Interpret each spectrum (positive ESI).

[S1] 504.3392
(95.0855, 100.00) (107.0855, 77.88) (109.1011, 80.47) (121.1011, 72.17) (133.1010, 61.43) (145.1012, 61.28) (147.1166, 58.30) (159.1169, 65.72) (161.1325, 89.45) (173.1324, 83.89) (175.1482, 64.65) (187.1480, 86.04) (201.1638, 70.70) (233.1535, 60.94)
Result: Likely formula C30H46O6 ([M+H]+, ion C30H47O6+). What was isolated is the M+1 isotope of that ion. Eluted at 265 s.

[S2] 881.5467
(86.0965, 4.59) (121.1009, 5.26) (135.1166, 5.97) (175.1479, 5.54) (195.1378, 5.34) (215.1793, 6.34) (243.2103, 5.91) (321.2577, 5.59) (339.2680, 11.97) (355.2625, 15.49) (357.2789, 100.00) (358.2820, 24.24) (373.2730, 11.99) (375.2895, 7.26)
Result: By mass alone: 135.1166 C10H15+, 121.1009 C9H13+. Formula: undetermined. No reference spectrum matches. Eluted at 258 s.

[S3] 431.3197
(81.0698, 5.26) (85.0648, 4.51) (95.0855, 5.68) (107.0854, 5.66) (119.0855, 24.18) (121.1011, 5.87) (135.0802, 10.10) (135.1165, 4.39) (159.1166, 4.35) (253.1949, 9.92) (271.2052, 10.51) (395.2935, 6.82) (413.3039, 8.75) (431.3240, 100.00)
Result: By mass alone: 159.1166 C12H15+, 135.1165 C10H15+, 121.1011 C9H13+, 119.0855 C9H11+, 107.0854 C8H11+, 95.0855 C7H11+, 81.0698 C6H9+. Formula: undetermined. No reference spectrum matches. Eluted at 289 s.

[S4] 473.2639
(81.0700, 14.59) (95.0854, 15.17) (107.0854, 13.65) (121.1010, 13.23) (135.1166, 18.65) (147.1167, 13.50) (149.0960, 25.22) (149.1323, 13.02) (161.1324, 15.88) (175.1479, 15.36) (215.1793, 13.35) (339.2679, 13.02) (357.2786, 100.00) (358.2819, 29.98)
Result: Tentative composition C24H42O7P+. Eluted at 257 s.
Candidates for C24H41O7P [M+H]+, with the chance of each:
CC(CCC(=O)O)C1CCC2C3C(O)CC4CC(OP(=O)(O)O)CCC4(C)C3CCC12C 18%
CC(CCC(=O)O)C1CCC2C3CCC4CC(OP(=O)(O)O)CCC4(C)C3CC(O)C12C 17%
CC(CCC(=O)O)C1CCC2C3C(OP(=O)(O)O)CC4CC(O)CCC4(C)C3CCC12C 6%
none of these 59%
Peaks:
81.0700: C6H9+
95.0854: C7H11+
107.0854: C8H11+
121.1010: C9H13+
135.1166: C10H15+
147.1167: C11H15+
149.0960: C10H13O+
149.1323: C11H17+
161.1324: C12H17+
175.1479: C13H19+
215.1793: C16H23+

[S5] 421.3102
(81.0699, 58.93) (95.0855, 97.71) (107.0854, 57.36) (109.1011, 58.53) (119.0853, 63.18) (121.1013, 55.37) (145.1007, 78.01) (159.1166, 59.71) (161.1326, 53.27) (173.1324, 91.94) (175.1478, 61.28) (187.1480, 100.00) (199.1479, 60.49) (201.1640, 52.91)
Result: By mass alone: 173.1324 C13H17+, 161.1326 C12H17+, 159.1166 C12H15+, 145.1007 C11H13+, 121.1013 C9H13+, 119.0853 C9H11+, 109.1011 C8H13+, 107.0854 C8H11+, 95.0855 C7H11+, 81.0699 C6H9+. Formula: undetermined. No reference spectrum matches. Eluted at 261 s.

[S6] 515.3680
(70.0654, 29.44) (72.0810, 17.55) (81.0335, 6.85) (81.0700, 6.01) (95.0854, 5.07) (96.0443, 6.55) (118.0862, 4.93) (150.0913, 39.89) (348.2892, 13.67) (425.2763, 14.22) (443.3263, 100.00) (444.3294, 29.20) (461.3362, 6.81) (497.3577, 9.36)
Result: Likely formula C27H50N2O7 ([M+H]+, ion C27H51N2O7+). Eluted at 235 s.
Peaks:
70.0654: C4H8N+
72.0810: C4H10N+
81.0335: C5H5O+
81.0700: C6H9+
95.0854: C7H11+
96.0443: C5H6NO+
118.0862: C5H12NO2+
150.0913: C9H12NO+
348.2892: C22H38NO2+
425.2763: C23H39NO6+•
443.3263: C27H43N2O3+ (loss of H8O4)
461.3362: C27H45N2O4+ (loss of 3 H2O)
497.3577: C27H49N2O6+ (loss of H2O)

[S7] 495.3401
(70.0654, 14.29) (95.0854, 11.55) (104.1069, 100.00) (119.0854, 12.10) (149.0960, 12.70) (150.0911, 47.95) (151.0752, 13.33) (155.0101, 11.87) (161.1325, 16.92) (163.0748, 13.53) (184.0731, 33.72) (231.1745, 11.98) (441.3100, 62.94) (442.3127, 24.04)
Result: Neutral losses: 3 H2O to 441.3100. By mass alone: 161.1325 C12H17+, 119.0854 C9H11+, 104.1069 C5H14NO+, 95.0854 C7H11+, 70.0654 C4H8N+. Commonly read as 104.1069 (choline), though other structures fit. Ranked ion formulas (unconfirmed): C27H47N2O6+, score 0.14. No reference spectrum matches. Eluted at 247 s.

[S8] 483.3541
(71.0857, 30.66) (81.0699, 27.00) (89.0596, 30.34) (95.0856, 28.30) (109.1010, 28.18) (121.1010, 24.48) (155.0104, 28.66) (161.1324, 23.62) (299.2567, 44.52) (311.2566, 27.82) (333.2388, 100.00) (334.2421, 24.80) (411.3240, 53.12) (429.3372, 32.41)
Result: Tentative composition C23H52N2O6P+. This ion alone may not settle the call. Eluted at 308 s.
Peaks:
71.0857: C5H11+
81.0699: C6H9+
95.0856: C7H11+
109.1010: C8H13+
121.1010: C9H13+
155.0104: C3H8O5P+
161.1324: C12H17+
299.2567: C18H35O3+

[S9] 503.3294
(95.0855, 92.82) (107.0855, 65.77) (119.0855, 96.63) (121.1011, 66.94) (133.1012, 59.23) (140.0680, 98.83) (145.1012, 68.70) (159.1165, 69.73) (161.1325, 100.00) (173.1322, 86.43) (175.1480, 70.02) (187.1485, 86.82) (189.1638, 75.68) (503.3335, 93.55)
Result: By mass alone: 173.1322 C13H17+, 161.1325 C12H17+, 159.1165 C12H15+, 145.1012 C11H13+, 133.1012 C10H13+, 121.1011 C9H13+, 119.0855 C9H11+, 107.0855 C8H11+, 95.0855 C7H11+. Formula: undetermined. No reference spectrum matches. Eluted at 256 s.

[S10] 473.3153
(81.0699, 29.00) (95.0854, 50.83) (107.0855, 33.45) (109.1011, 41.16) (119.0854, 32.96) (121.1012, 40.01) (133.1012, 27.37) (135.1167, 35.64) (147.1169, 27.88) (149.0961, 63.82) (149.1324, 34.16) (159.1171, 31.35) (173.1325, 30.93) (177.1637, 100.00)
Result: Ranked ion formulas (unconfirmed): C31H41N2O2+, score 0.57. If right, neutral C31H40N2O2, [M+H]+. Under C31H41N2O2+: fragment formulas: 177.1637 C13H21+, 173.1325 C13H17+, 159.1171 C12H15+, 149.1324 C11H17+, 149.0961 C10H13O+, 147.1169 C11H15+, 135.1167 C10H15+, 133.1012 C10H13+, 121.1012 C9H13+, 119.0854 C9H11+, 109.1011 C8H13+, 107.0855 C8H11+, 95.0854 C7H11+, 81.0699 C6H9+. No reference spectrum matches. Eluted at 294 s.

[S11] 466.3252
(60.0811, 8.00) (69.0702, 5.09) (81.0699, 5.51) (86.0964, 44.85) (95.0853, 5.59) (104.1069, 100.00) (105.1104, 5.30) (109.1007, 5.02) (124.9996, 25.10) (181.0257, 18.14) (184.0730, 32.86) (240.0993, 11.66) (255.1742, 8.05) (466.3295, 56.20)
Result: Probably LPC O-15:1, C23H48NO6P, as [M+H]+. A better scan would help confirm this. Eluted at 306 s.
Peaks:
60.0811: C3H10N+
69.0702: C5H9+
81.0699: C6H9+
86.0964: C5H12N+
95.0853: C7H11+
104.1069: C5H14NO+
109.1007: C8H13+
124.9996: C2H6O4P+
181.0257: C5H10O5P+
184.0730: C5H15NO4P+
240.0993: C8H19NO5P+
255.1742: C18H23O+
466.3295: C23H49NO6P+ precursor

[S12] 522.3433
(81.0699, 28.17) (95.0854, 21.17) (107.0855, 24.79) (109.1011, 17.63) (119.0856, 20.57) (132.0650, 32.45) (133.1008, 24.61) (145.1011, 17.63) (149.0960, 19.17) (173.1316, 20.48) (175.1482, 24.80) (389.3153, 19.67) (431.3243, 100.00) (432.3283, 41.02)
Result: By mass alone: 145.1011 C11H13+, 133.1008 C10H13+, 132.0650 C5H10NO3+, 119.0856 C9H11+, 109.1011 C8H13+, 107.0855 C8H11+, 95.0854 C7H11+, 81.0699 C6H9+. Ranked ion formulas (unconfirmed): C29H48NO7+, score 0.39. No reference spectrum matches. Eluted at 246 s.

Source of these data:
Source: Mus musculus
Acquired on: Q Exactive
Run details: strain: C57BL/6N; method: C18 UHPLC, Q Exactive, positive mode; material: feces
Data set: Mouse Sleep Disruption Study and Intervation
